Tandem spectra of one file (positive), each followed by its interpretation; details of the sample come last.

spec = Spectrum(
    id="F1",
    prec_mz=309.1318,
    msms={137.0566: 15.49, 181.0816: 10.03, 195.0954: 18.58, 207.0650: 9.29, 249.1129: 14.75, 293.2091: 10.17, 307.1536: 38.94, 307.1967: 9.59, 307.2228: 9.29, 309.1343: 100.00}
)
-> Formula: undetermined. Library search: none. Elutes at 8.8 min.

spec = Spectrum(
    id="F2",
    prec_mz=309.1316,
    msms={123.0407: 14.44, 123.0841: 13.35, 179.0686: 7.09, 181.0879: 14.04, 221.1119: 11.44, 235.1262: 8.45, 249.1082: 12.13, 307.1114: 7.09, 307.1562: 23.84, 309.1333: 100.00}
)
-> Formula: undetermined. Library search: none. Elutes at 8.8 min.

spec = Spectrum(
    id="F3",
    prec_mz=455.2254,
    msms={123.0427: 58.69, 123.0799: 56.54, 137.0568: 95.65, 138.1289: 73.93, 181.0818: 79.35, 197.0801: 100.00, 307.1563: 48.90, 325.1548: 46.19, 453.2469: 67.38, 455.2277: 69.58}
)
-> Low-mass fragments fit 138.1289 C9H16N+. Formula: undetermined. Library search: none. Elutes at 8.8 min.

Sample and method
MS platform: maXis
Run type: blank
Method: maXis
Project: UCSF E lenta cultures of 30 isolates
